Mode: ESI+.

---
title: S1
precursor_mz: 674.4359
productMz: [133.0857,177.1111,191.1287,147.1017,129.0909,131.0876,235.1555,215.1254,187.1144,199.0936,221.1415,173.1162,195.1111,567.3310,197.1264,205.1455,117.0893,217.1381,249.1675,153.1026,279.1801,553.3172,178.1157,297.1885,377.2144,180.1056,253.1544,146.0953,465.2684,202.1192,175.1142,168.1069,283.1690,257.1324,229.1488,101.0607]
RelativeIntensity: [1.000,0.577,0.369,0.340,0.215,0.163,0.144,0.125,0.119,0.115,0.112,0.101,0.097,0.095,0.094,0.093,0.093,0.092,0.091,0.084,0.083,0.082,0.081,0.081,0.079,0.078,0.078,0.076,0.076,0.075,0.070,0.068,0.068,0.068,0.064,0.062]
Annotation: Low-mass fragments fit 133.0857 C6H13O3+, 129.0909 C7H13O2+. Often a marker: 133.0857 (polyethylene glycol unit); isomers are possible. It comes off at 7.4 min.

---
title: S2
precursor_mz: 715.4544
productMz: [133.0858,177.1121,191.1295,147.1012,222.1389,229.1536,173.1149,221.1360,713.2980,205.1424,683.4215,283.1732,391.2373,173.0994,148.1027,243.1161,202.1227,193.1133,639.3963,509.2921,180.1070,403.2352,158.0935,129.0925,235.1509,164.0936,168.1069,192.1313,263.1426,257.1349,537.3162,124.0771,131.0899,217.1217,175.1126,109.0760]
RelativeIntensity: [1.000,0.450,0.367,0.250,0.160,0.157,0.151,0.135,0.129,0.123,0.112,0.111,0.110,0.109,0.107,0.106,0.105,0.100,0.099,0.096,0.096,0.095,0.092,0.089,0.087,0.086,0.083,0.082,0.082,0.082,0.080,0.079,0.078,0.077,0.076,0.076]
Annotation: Low-mass fragments fit 147.1012 C7H15O3+, 133.0858 C6H13O3+, 109.0760 C6H9N2+. Often a marker: 133.0858 (polyethylene glycol unit); isomers are possible. It comes off at 7.5 min.

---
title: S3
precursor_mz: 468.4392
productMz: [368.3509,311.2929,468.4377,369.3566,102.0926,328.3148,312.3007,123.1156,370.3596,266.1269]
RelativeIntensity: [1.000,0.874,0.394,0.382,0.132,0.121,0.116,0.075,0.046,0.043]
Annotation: Tentatively CCCCCCCCCCCCCCCCCC(=O)OCCN1C(C)(C)CC(O)CC1(C)C or a related isomer (C29H57NO3, [M+H]+). This scan alone may not settle the call. It comes off at 8.2 min.
Fragment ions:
  m/z 468.4377 precursor
  m/z 368.3509 C23H46NO2+
  m/z 311.2929 C20H39O2+
  m/z 123.1156 C9H15+
Structure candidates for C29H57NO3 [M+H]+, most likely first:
  63% CCCCCCCCCCCCCCCCCC(=O)OCCN1C(C)(C)CC(O)CC1(C)C
  37% other

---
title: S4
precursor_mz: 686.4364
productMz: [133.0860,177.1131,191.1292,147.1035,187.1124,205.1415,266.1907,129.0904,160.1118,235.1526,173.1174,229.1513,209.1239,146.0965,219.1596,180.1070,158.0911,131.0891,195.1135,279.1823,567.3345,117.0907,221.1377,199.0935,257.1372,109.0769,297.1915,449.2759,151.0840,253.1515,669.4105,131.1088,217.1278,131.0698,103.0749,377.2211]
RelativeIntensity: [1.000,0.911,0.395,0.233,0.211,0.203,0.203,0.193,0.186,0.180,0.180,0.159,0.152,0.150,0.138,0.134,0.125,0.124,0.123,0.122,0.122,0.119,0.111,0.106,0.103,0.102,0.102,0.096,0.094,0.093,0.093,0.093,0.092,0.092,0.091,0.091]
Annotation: Low-mass fragments fit 160.1118 C11H14N+, 146.0965 C10H12N+, 133.0860 C6H13O3+, 131.0698 C6H11O3+, 129.0904 C7H13O2+, 117.0907 C6H13O2+, 103.0749 C5H11O2+. Often a marker: 133.0860 (polyethylene glycol unit); isomers are possible. It comes off at 7.5 min.

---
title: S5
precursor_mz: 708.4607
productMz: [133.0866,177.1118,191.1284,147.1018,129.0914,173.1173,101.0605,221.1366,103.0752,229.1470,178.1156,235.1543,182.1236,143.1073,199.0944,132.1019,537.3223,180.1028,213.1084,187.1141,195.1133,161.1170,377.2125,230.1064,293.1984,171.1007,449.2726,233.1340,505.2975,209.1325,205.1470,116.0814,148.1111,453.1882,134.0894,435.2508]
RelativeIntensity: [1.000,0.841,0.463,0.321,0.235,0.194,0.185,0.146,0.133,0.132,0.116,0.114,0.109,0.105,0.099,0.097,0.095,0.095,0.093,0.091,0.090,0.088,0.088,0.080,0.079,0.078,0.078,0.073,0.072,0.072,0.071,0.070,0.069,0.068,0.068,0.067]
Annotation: Low-mass fragments fit 173.1173 C9H17O3+, 171.1007 C9H15O3+, 161.1170 C8H17O3+, 132.1019 C6H14NO2+, 116.0814 C4H10N3O+, 103.0752 C5H11O2+. It comes off at 7.5 min.

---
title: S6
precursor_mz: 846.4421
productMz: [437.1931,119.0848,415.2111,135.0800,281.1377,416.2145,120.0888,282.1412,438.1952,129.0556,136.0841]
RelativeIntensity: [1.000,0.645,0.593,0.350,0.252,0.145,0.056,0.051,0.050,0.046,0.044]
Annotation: Low-mass fragments fit 135.0800 C9H11O+, 119.0848 C9H11+. It comes off at 7.6 min.

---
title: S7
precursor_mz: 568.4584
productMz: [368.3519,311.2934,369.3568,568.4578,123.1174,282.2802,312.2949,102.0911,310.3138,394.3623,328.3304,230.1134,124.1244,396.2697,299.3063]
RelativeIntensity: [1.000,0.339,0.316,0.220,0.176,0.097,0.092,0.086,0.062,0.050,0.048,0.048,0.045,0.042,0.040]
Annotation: Ion C33H62NO6+, likely [M+H]+ of C33H61NO6; structure open. This scan alone may not settle the call. It comes off at 8.4 min.
Fragment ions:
  m/z 568.4578 precursor
  m/z 368.3519 C23H46NO2+
  m/z 311.2934 C20H39O2+
  m/z 123.1174 C9H15+
  m/z 102.0911 C5H12NO+
Structure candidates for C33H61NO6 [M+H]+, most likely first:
  16% CCCCCCCCCCCCCCCCCC(=O)OCCN1C(C)(C)CC(OC(=O)CCC(=O)O)CC1(C)C (in silico)
  84% other

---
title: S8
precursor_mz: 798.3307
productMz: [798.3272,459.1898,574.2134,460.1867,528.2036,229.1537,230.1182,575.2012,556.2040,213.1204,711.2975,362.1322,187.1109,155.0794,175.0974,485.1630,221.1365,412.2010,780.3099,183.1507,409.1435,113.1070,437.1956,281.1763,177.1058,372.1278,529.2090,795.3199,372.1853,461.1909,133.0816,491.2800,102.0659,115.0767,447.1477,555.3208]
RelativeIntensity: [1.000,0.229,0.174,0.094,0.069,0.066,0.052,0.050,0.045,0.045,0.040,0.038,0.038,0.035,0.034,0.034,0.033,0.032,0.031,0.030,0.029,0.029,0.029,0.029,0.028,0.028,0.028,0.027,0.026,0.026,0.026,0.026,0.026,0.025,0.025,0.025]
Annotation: Low-mass fragments fit 113.1070 C6H13N2+, 102.0659 C3H8N3O+. It comes off at 7.8 min.

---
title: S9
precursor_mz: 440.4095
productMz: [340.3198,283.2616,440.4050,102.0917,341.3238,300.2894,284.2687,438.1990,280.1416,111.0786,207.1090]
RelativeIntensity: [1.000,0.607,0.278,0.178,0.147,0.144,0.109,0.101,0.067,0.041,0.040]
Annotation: Ion C27H54NO3+, likely [M+H]+ of C27H53NO3; structure open. This scan alone may not settle the call. It comes off at 7.8 min.
Fragment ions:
  m/z 440.4050 precursor
  m/z 340.3198 C21H42NO2+
  m/z 300.2894 C18H38NO2+
  m/z 283.2616 C18H35O2+
  m/z 102.0917 C5H12NO+
Structure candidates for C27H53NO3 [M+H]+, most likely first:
  18% CCCCCCCCCCCCCCCC(=O)OCCN1C(C)(C)CC(O)CC1(C)C (in silico)
  82% other

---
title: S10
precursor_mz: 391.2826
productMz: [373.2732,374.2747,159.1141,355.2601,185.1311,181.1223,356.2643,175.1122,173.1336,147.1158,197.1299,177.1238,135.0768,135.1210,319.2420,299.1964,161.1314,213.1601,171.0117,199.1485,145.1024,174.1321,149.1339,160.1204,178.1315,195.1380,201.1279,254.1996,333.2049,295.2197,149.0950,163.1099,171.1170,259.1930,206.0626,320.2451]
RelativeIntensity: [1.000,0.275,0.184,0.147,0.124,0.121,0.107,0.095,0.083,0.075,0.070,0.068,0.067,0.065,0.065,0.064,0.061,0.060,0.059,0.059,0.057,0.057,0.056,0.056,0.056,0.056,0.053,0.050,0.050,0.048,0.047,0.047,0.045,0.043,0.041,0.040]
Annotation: Ion C24H39O4+, likely [M+H]+ of C24H38O4; structure open. This scan alone may not settle the call. It comes off at 7.7 min.
Fragment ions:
  m/z 373.2732 C24H37O3+ (loss of H2O)
  m/z 333.2049 C20H29O4+ (loss of C4H10)
  m/z 319.2420 C24H31+ (loss of H8O4)
  m/z 201.1279 C14H17O+
  m/z 199.1485 C15H19+
  m/z 195.1380 C12H19O2+
  m/z 185.1311 C14H17+
  m/z 181.1223 C11H17O2+
  m/z 175.1122 C12H15O+
  m/z 171.1170 C13H15+
  m/z 161.1314 C12H17+
  m/z 149.0950 C10H13O+
  m/z 147.1158 C11H15+

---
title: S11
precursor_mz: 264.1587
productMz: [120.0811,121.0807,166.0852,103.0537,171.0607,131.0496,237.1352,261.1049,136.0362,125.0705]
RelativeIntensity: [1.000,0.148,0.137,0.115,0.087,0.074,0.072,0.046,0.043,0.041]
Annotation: Tentatively 2-(4-methylpentanoylamino)-3-phenylpropanoic acid, CC(C)CCC(=O)NC(Cc1ccccc1)C(=O)O or a related isomer (C15H21NO3, [M+H]+). It comes off at 7.7 min.
Fragment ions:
  m/z 166.0852 C9H12NO2+ (loss of C6H10O)
  m/z 131.0496 C9H7O+
  m/z 120.0811 C8H10N+
  m/z 103.0537 C8H7+

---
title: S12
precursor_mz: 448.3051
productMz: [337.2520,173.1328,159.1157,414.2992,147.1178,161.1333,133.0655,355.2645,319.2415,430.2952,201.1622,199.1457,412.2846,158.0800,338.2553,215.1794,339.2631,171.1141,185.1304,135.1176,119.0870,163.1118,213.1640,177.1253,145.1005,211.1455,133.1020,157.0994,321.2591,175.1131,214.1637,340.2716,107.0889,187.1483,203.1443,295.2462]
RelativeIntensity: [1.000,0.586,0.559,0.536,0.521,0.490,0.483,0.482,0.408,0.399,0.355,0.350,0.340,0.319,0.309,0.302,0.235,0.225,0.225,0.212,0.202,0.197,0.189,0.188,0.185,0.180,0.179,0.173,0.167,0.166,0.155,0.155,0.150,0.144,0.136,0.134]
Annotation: Ion formula C26H42NO5+; adduct and structure open. This scan alone may not settle the call. It comes off at 7.5 min.

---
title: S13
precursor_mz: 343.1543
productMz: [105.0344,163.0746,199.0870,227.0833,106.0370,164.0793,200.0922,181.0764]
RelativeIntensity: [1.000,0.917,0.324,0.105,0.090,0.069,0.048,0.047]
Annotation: Ion formula C20H23O5+; adduct and structure open. This scan alone may not settle the call. It comes off at 8.6 min.

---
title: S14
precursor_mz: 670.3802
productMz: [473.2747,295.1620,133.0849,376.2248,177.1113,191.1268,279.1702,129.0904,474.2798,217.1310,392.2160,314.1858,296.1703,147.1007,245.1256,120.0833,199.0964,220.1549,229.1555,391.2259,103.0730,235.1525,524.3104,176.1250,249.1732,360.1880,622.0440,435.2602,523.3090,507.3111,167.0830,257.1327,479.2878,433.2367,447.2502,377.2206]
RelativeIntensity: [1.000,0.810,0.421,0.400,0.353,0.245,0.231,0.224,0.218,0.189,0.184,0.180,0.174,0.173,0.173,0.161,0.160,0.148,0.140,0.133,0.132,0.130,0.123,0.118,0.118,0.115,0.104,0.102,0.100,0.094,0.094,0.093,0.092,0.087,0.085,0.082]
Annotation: Ion C35H52N5O8+, likely [M+H]+ of C35H51N5O8; structure open. Likely class: Polypeptides. This scan alone may not settle the call. It comes off at 7.7 min.
Fragment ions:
  m/z 524.3104 C30H42N3O5+
  m/z 507.3111 C33H39N4O+
  m/z 473.2747 C25H37N4O5+
  m/z 435.2602 C22H35N4O5+
  m/z 433.2367 C28H33O4+
  m/z 392.2160 C20H30N3O5+
  m/z 391.2259 C26H31O3+
  m/z 377.2206 C24H29N2O2+
  m/z 376.2248 C23H28N4O+•
  m/z 360.1880 C16H28N2O7+•
  m/z 314.1858 C18H24N3O2+
  m/z 279.1702 C15H23N2O3+
  m/z 220.1549 C11H18N5+
  m/z 191.1268 C9H19O4+
  m/z 147.1007 C7H15O3+
  m/z 129.0904 C7H13O2+

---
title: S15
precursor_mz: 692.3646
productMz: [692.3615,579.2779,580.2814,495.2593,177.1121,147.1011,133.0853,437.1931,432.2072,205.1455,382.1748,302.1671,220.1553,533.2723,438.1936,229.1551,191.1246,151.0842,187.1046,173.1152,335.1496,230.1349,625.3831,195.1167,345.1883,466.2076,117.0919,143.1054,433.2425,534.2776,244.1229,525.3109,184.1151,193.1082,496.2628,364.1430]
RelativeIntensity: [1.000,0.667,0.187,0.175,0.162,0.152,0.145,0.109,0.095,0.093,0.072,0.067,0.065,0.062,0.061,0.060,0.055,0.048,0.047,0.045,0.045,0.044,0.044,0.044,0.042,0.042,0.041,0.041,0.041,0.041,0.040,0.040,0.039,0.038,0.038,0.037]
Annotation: Best ion formula, uncertain: C35H51N5NaO8+. This ion alone may not settle the call. It comes off at 7.7 min.
Fragment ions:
  m/z 692.3615 precursor
  m/z 579.2779 C29H40N4NaO7+
  m/z 534.2776 C25H41N3NaO8+
  m/z 533.2723 C28H38N4NaO5+
  m/z 525.3109 C34H41N2O3+
  m/z 466.2076 C24H28N5O5+
  m/z 438.1936 C17H29N5NaO7+
  m/z 437.1931 C24H30NaO6+
  m/z 432.2072 C17H30N5O8+
  m/z 382.1748 C21H24N3O4+
  m/z 335.1496 C19H19N4O2+
  m/z 230.1349 C9H21NNaO4+
  m/z 220.1553 C11H18N5+
  m/z 205.1455 C13H19NO+•
  m/z 195.1167 C15H15+
  m/z 193.1082 C9H13N4O+
  m/z 187.1046 C6H16N2NaO3+
  m/z 151.0842 C6H12N2NaO+
  m/z 147.1011 C7H15O3+
  m/z 143.1054 C8H15O2+

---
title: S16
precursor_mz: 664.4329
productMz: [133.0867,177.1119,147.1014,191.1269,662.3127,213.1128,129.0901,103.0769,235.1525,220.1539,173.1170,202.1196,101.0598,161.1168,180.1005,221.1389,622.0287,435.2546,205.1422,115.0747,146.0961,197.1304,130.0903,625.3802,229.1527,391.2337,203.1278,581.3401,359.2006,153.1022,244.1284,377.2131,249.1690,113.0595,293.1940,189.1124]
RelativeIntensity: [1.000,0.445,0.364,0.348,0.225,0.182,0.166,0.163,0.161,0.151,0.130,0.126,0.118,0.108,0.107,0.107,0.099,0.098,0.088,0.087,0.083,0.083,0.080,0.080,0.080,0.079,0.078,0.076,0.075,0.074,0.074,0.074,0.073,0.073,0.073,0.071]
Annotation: Low-mass fragments fit 173.1170 C9H17O3+, 161.1168 C8H17O3+, 153.1022 C8H13N2O+, 147.1014 C7H15O3+, 146.0961 C10H12N+, 115.0747 C6H11O2+, 113.0595 C6H9O2+, 101.0598 C5H9O2+. It comes off at 7.5 min.

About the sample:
Sample origin: Staphylococcus aureus
Mass spectrometer: maXis
Sample metadata: method: C18 reversed phase, maXis Q-TOF, ESI positive; setting: anaerobic; extract: methanol-water (4:1); material: culture XAD16 extract; strain: JE2; treatment: monoculture; medium: BHI with XAD16
Project: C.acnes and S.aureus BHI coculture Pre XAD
